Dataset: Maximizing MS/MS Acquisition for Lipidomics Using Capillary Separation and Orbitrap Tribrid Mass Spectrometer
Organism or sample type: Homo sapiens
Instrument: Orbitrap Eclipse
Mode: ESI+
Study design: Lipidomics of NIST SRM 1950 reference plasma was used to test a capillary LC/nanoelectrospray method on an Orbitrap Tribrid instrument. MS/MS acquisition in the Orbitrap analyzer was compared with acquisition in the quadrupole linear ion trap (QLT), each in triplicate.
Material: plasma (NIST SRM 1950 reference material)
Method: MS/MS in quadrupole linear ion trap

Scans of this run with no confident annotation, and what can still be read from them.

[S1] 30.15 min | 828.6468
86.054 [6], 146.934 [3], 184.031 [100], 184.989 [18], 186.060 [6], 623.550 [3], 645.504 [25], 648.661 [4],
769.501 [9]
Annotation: Tentative composition C47H91NO8P+.

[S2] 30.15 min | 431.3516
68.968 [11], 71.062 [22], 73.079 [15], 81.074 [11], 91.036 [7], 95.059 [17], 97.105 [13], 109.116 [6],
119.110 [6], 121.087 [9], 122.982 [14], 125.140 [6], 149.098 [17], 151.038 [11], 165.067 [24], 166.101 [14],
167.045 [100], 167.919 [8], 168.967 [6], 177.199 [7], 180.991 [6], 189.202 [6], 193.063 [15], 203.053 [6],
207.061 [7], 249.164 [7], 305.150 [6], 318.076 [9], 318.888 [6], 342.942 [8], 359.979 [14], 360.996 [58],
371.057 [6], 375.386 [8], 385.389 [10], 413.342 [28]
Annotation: Tentative composition C28H47O3+. Some main peaks are unassigned, so the spectrum may be mixed.

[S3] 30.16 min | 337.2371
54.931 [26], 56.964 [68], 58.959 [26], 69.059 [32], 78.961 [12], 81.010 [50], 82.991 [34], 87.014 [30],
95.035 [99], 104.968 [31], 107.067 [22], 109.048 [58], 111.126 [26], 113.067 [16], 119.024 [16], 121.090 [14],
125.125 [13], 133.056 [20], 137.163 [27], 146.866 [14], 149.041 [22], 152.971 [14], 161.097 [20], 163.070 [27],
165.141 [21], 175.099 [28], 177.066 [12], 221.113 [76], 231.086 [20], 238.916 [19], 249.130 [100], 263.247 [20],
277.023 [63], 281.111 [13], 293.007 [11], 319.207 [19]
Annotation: Tentative composition C20H33O4+. Some main peaks are unassigned, so the spectrum may be mixed.

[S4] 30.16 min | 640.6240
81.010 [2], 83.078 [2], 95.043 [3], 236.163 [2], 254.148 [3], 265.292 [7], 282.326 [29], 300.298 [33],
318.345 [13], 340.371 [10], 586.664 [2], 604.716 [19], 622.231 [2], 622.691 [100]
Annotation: Tentative composition C40H82NO4+. Some main peaks are unassigned, so the spectrum may be mixed.

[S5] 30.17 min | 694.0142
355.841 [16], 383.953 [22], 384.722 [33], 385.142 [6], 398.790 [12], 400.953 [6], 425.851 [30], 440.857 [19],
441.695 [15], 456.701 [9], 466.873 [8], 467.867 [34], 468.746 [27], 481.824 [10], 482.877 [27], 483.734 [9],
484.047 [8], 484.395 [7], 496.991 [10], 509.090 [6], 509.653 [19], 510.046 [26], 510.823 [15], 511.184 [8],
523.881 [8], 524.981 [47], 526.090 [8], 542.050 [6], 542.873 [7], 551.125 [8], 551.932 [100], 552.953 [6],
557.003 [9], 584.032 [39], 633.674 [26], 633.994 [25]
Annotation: Reads as inorganic or metal-containing ion. (p = 0.65)

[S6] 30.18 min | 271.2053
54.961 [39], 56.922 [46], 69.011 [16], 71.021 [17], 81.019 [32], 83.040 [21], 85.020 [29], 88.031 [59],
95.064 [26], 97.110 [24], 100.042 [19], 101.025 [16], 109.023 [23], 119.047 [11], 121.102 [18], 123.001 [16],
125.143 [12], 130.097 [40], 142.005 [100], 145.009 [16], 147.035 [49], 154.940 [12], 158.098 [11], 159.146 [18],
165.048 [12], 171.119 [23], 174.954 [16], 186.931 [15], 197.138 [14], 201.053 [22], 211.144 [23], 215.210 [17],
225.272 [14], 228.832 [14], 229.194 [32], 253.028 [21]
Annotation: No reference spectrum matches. No confident formula. Mass differences fit C2H2O to 229.194.

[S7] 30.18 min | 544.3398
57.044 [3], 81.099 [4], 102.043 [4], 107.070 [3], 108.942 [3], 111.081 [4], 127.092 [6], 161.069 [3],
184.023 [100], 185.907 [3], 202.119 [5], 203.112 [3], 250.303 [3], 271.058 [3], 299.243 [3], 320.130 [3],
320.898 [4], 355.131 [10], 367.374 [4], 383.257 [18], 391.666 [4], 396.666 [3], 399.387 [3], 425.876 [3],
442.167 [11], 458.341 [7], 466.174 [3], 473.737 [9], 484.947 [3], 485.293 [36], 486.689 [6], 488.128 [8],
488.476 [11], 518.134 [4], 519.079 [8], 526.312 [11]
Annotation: Tentative composition C28H51NO7P+.

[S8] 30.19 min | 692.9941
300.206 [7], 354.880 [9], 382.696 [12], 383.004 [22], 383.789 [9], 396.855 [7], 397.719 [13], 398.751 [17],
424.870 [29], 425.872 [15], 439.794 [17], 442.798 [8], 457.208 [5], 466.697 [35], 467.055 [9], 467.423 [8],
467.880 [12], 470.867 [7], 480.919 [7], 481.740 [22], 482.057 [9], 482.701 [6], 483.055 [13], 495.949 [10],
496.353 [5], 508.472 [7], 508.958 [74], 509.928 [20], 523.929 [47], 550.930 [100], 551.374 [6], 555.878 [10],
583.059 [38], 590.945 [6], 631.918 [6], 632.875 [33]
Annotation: Reads as inorganic or metal-containing ion. (p = 0.65)

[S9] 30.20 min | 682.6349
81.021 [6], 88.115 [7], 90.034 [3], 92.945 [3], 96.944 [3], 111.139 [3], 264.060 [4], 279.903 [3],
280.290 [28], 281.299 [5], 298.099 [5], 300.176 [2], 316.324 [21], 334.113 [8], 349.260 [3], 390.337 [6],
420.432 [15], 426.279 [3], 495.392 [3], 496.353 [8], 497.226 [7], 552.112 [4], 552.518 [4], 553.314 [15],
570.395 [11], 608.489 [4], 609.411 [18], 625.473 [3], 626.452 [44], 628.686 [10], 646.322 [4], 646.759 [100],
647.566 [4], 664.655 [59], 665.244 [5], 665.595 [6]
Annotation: Tentative composition C42H84NO5+. Some main peaks are unassigned, so the spectrum may be mixed.

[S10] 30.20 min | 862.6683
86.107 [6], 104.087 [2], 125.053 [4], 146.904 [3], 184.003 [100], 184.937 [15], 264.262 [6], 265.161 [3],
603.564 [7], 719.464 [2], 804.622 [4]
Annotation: Tentative composition C51H93NO7P+. Another ion of the same compound would help confirm this. (p = 0.73)

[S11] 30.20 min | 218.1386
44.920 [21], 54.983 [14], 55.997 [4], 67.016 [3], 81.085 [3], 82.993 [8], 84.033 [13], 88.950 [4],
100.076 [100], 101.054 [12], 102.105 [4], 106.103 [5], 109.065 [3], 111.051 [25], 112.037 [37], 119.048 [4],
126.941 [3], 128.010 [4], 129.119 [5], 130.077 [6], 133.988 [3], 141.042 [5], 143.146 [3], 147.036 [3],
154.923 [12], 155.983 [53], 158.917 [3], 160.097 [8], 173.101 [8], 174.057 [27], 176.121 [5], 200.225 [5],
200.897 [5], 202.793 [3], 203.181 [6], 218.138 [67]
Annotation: Tentative composition C10H20NO4+. Some main peaks are unassigned, so the spectrum may be mixed.

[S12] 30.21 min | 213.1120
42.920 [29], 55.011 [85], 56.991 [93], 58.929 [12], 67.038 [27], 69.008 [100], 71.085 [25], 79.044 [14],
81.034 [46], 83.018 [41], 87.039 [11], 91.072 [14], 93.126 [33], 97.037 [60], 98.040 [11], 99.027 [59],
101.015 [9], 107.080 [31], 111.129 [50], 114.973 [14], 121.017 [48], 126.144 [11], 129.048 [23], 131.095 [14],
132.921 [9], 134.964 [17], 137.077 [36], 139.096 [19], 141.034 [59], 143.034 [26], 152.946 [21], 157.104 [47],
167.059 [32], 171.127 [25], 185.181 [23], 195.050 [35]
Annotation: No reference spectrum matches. No confident formula.

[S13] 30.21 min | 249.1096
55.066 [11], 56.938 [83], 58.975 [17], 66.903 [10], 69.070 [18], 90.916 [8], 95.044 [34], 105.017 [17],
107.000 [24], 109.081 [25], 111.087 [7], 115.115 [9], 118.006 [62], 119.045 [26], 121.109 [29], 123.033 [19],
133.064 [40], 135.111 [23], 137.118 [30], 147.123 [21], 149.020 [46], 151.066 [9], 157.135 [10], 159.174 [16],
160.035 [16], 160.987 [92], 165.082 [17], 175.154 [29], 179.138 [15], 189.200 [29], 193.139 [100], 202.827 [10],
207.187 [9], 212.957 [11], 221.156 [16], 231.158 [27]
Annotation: Tentative composition C12H18NaO4+. Some main peaks are unassigned, so the spectrum may be mixed.

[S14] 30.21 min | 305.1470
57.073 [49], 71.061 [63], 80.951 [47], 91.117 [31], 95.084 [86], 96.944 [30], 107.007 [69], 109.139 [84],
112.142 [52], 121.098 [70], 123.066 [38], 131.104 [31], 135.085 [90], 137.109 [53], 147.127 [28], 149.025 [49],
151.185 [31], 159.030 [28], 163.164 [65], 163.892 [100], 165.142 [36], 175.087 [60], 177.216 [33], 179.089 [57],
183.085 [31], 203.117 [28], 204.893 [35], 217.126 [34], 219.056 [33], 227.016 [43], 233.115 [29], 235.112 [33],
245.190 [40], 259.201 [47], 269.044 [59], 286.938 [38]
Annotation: Tentative composition C14H22N2NaO4+. Another ion of the same compound would help confirm this. Some main peaks are unassigned, so the spectrum may be mixed.

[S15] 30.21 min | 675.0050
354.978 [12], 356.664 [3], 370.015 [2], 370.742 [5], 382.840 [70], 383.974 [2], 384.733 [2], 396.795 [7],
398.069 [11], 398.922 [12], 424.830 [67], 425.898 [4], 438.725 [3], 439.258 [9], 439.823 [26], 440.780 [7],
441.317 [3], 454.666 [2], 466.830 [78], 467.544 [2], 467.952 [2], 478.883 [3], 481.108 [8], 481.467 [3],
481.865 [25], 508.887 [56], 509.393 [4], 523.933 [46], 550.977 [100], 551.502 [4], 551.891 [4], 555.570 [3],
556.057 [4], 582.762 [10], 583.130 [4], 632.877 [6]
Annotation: Reads as inorganic or metal-containing ion. (p = 0.65)

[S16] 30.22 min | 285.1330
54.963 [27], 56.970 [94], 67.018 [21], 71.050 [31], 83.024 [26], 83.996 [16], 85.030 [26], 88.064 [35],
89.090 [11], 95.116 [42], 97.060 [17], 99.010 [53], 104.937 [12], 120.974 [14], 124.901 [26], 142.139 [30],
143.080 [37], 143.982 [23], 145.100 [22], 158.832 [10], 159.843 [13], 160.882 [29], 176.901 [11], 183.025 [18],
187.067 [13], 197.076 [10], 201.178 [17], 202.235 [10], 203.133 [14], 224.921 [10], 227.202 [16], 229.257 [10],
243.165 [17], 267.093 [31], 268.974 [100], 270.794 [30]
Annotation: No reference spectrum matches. No confident formula.
